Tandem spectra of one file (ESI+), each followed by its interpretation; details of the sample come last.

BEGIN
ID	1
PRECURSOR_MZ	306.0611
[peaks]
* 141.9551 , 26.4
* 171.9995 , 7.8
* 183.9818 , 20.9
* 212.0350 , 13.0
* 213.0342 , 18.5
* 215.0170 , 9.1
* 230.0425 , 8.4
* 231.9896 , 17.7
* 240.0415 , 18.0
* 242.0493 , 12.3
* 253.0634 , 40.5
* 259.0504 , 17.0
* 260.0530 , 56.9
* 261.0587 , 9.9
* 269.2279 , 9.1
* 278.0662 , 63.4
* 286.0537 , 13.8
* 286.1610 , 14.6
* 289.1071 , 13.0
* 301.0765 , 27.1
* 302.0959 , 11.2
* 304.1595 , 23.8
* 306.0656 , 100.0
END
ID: Neutral losses: HF to 286.0537, CO to 278.0662, CH2O2 to 260.0530. It comes off at 68 s.

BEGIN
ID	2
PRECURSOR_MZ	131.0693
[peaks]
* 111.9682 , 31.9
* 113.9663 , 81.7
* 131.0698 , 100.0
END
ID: Composition C6H11O3+; not identified further. This scan alone may not settle the call. It comes off at 71 s.

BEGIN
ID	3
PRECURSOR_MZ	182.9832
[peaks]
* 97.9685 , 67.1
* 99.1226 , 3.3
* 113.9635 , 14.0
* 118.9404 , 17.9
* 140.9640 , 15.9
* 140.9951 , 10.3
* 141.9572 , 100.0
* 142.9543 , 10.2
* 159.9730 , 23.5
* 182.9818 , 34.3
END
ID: Reads as inorganic or metal-containing ion. Confidence 0.80. It comes off at 78 s.

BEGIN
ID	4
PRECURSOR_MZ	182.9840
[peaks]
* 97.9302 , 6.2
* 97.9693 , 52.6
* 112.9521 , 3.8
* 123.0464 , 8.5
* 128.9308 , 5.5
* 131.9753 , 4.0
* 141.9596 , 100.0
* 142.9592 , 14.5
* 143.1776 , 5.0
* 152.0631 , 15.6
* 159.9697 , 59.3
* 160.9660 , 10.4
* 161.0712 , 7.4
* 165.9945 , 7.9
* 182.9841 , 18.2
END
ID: Reads as inorganic or metal-containing ion. Confidence 0.80. It comes off at 69 s.

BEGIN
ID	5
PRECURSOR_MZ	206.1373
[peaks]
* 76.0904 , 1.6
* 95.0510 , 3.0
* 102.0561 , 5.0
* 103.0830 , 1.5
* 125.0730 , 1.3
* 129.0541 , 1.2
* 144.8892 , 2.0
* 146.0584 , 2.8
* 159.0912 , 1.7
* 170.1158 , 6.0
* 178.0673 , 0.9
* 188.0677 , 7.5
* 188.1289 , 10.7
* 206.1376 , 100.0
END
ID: Neutral losses: 2 H2O to 170.1158. Tentative composition C9H20NO4+. Confidence 0.63. It comes off at 90 s.
Structure candidates for C9H19NO4 [M+H]+, most likely first: Dexpanthenol, CC(C)(CO)C(O)C(=O)NCCCO, p=0.43; something else, p=0.57

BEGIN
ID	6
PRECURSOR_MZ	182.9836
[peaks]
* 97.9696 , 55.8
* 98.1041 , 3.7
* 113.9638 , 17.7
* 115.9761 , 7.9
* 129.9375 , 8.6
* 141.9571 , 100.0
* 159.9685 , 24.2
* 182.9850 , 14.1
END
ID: Reads as inorganic or metal-containing ion. Confidence 0.80. It comes off at 68 s.

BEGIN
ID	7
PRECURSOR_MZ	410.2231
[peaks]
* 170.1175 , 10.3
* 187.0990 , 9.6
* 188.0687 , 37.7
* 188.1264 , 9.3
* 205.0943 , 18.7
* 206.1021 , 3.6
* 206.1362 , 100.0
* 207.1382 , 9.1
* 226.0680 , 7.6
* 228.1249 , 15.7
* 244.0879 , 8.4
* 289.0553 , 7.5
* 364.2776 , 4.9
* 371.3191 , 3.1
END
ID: Tentative formulas, best first: C17H37N3O4PS+, score 0.09. It comes off at 77 s.

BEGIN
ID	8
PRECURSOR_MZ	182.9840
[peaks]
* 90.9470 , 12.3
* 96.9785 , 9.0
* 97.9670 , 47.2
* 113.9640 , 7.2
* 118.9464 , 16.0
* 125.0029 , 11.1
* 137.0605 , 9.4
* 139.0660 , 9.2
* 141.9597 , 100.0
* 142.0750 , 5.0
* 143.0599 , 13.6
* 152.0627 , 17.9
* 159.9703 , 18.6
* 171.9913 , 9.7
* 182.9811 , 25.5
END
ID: Reads as inorganic or metal-containing ion. This scan alone may not settle the call. Confidence 0.78. It comes off at 67 s.

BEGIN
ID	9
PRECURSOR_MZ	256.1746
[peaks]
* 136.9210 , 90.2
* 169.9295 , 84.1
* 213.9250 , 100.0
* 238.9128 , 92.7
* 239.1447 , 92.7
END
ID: Tentative composition C10H26NO6+. This scan alone may not settle the call. Some main peaks are unassigned, so the spectrum may be mixed. It comes off at 86 s.

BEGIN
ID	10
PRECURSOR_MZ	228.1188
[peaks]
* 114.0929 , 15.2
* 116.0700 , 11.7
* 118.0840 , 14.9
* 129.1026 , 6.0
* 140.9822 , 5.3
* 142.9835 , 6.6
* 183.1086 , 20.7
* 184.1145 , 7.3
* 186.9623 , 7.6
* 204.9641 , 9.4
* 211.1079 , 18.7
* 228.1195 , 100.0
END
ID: Tentative composition C9H19NNaO4+. Another ion of the same compound would help confirm this. It comes off at 85 s.

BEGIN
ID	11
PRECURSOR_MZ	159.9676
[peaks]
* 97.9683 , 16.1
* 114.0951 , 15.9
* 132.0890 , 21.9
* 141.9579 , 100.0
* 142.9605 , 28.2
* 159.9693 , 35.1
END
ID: Reads as inorganic or metal-containing ion. Confidence 0.80. It comes off at 85 s.

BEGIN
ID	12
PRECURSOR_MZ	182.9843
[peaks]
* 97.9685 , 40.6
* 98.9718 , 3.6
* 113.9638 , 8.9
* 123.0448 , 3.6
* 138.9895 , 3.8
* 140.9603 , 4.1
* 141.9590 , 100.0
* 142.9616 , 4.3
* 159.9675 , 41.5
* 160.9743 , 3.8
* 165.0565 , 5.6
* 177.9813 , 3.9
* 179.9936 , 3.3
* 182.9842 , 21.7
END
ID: Reads as inorganic or metal-containing ion. Confidence 0.80. It comes off at 70 s.

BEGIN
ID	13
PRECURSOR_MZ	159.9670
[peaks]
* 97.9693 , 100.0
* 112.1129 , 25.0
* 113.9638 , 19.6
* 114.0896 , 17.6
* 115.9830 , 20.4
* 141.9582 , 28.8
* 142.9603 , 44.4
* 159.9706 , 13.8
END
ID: Reads as inorganic or metal-containing ion. Confidence 0.80. It comes off at 84 s.

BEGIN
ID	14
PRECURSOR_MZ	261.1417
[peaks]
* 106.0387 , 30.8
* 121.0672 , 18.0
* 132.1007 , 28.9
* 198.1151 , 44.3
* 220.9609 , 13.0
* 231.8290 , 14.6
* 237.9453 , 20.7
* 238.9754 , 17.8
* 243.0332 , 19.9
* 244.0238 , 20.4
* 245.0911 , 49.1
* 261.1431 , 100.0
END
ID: Neutral losses: C5H7NO3 to 132.1007. Tentative composition C11H21N2O5+. This scan alone may not settle the call. It comes off at 78 s.

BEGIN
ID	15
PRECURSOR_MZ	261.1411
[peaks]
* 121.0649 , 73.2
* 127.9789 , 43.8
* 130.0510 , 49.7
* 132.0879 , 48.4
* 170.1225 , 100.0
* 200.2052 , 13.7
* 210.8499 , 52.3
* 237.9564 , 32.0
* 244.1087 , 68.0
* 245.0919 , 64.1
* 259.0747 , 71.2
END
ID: Tentative composition C11H21N2O5+. This scan alone may not settle the call. It comes off at 81 s.

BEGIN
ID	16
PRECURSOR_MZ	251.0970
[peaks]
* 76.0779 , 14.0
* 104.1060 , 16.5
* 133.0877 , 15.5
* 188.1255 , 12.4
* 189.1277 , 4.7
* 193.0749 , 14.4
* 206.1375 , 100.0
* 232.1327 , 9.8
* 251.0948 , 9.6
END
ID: Tentative composition C10H16N2NaO4+. Another ion of the same compound would help confirm this. Some main peaks are unassigned, so the spectrum may be mixed. It comes off at 89 s.

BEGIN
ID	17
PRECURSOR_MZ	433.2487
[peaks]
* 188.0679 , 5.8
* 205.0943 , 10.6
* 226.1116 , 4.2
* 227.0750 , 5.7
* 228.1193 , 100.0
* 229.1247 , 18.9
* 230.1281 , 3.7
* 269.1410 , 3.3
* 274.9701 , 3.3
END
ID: Tentatively Dexpanthenol, CC(C)(CO)C(O)C(=O)NCCCO (C9H19NO4, [2M+Na]+). Another ion of the same compound would help confirm this. Confidence 0.59. It comes off at 83 s.

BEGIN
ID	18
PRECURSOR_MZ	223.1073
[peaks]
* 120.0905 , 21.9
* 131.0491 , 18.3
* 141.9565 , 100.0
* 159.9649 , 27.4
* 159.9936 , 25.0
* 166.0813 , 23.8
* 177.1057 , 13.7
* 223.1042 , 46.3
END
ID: Composition C11H15N2O3+; not identified further. This scan alone may not settle the call. Some main peaks are unassigned, so the spectrum may be mixed. It comes off at 82 s.

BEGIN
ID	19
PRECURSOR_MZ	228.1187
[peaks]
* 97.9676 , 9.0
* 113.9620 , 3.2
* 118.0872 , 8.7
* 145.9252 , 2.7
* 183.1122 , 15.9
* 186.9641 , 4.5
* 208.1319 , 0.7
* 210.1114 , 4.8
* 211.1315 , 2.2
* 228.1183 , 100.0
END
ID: Composition C9H19NNaO4+; not identified further. Another ion of the same compound would help confirm this. It comes off at 80 s.

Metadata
Organism or sample type: Homo sapiens
Instrument: maXis
Preparation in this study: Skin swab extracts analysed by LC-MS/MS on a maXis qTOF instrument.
Sample metadata: material: skin swab extract
Data set: skin swabs
Keywords: skin swabs, lesions
Accession: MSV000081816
